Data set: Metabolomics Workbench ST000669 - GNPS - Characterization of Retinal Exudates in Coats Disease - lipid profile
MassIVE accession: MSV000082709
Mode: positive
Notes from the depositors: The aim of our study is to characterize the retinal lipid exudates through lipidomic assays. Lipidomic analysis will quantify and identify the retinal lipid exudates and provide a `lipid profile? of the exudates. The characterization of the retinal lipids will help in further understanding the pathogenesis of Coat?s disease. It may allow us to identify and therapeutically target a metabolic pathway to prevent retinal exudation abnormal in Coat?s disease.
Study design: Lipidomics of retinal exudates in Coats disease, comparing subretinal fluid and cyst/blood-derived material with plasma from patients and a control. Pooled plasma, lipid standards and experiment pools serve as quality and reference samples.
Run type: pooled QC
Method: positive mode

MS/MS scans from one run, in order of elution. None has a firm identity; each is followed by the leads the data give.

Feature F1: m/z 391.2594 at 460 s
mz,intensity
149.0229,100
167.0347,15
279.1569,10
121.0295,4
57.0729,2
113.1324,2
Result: Candidate ion formulas, none certain: C22H35N2O4+ (score 0.34, explains 78%).

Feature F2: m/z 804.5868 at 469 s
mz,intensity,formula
746.6015,100,
385.2762,66,
184.0729,54,C5H15NO4P+
420.3226,35,
621.4832,29,
745.4832,23,
413.2718,21,C29H35NO+•
663.5609,21,
414.2695,17,
800.6688,10,
786.5621,9,
796.6360,9,
185.0753,8,
797.6095,8,
Result: The ion is C47H83NO7P+. Likely class: Glycerophospholipids.

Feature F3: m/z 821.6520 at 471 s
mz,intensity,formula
821.6432,100,precursor
762.5719,22,C43H82NNaO6P+ (C3H9N lost)
763.6011,15,C44H85NaO6P+ (C2H6N2 lost)
638.5808,11,
184.0734,4,
Result: Likely the lipid SM 41:2;O2 (C46H91N2O6P, [M+Na]+).

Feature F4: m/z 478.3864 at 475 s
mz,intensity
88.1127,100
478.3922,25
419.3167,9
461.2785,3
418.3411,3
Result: Candidate ion formulas, none certain: C29H52NO4+ (score 0.30, explains 73%). Low-mass fragments fit 88.1127 C5H14N+.

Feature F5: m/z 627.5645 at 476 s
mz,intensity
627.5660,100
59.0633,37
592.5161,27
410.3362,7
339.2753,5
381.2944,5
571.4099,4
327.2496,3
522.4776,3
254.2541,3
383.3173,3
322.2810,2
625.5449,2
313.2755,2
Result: The ion is C37H75N2O5+. Another ion of the same compound would help confirm this.

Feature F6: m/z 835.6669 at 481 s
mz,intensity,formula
835.6640,100,precursor
776.5923,20,C44H84NNaO6P+ (C3H9N lost)
652.6001,11,
Result: Ion C47H93N2NaO6P+, likely [M+Na]+ of C47H93N2O6P; structure open.

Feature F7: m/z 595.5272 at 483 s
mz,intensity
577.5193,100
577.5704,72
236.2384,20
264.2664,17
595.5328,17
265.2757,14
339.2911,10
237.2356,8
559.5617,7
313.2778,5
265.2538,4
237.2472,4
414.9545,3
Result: Ion C37H71O5+, likely [M+H]+ of C37H70O5; structure open.

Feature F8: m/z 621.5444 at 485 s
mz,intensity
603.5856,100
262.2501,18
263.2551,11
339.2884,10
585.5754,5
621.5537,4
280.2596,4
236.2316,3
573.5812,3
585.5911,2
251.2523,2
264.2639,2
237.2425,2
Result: Tentative composition C39H73O5+. Much of the strong signal is not assigned to this ion.

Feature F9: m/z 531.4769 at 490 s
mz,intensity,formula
419.3465,100,
475.4111,91,C31H55O3+ (C4H8 lost)
149.0588,63,C9H9O2+
167.0675,34,
107.0486,30,C7H7O+
163.1122,21,C11H15O+
531.4800,16,precursor
121.0653,8,C8H9O+
85.1006,6,C6H13+
516.4561,5,
205.1264,5,
190.0964,4,
71.0858,4,
Result: Tentative composition C35H63O3+.

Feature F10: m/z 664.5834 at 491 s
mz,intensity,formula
629.5461,100,C41H73O4+ (H2O + NH3 lost)
664.5874,47,precursor
646.6052,19,
647.5636,16,C41H75O5+ (NH3 lost)
365.3009,13,
339.2875,13,C21H39O3+
367.3174,13,
337.2730,8,C21H37O3+
628.6083,5,
608.4025,3,
264.2681,3,
647.5186,3,
628.5746,3,
552.3281,2,
Result: Tentative composition C41H78NO5+.

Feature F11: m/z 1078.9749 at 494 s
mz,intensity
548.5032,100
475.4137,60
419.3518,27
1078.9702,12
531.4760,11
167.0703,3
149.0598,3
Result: Tentative composition C70H128NO6+. Another ion of the same compound would help confirm this. Much of the strong signal is not assigned to this ion.

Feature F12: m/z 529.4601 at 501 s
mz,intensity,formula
529.4596,100,precursor
259.1692,34,C17H23O2+
221.1169,28,C13H17O3+
165.0544,26,C9H9O3+
147.0441,15,C9H7O2+
473.3972,14,C31H53O3+ (C4H8 lost)
203.1060,11,C13H15O2+
277.1805,6,C17H25O3+
57.0725,1,
119.0495,1,
Result: Tentatively CCCCCCCCCCCCCCCCCCOC(=O)C=Cc1cc(C(C)(C)C)c(O)c(C(C)(C)C)c1 or a related isomer (C35H60O3, [M+H]+). Likely class: Fatty Acyls.
Candidates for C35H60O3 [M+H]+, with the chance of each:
  CCCCCCCCCCCCCCCCCCOC(=O)C=Cc1cc(C(C)(C)C)c(O)c(C(C)(C)C)c1, p=0.69
  something else, p=0.31

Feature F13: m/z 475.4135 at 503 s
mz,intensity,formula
419.3506,100,C27H47O3+ (C4H8 lost)
149.0596,77,C9H9O2+
107.0496,53,C7H7O+
167.0701,51,C9H11O3+
363.1740,37,
415.3117,32,
163.1126,28,C11H15O+
414.9541,21,
205.1265,16,
256.9729,14,
445.3300,10,
414.9886,10,
121.0673,8,
251.0415,8,
Result: Ion C31H55O3+, likely [M+H]+ of C31H54O3; structure open. This scan alone may not settle the call.
Candidates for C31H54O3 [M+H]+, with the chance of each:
  octadecyl 3-(3-tert-butyl-4-hydroxyphenyl)propanoate, CCCCCCCCCCCCCCCCCCOC(=O)CCc1ccc(O)c(C(C)(C)C)c1, p=0.41
  tetradecyl 3-(3,5-ditert-butyl-4-hydroxyphenyl)propanoate, CCCCCCCCCCCCCCOC(=O)CCc1cc(C(C)(C)C)c(O)c(C(C)(C)C)c1, p=0.09
  octadecyl 3-(3-butan-2-yl-4-hydroxyphenyl)propanoate, CCCCCCCCCCCCCCCCCCOC(=O)CCc1ccc(O)c(C(C)CC)c1, p=0.06
  octadecyl 3-(2-tert-butyl-4-hydroxyphenyl)propanoate, CCCCCCCCCCCCCCCCCCOC(=O)CCc1ccc(O)cc1C(C)(C)C, p=0.05
  CC(C)CCCCCCCCCCCOC(=O)CCc1cc(C(C)(C)C)c(O)c(C(C)(C)C)c1, p=0.03
  something else, p=0.36

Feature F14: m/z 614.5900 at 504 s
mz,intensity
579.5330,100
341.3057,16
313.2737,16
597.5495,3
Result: Candidate ion formulas, none certain: C41H76NO2+ (score 0.36, explains 81%).

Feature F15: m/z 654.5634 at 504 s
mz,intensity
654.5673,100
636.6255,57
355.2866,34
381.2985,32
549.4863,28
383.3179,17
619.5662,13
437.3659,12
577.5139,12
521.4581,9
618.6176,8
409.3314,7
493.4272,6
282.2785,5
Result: Tentative composition C39H76NO6+.
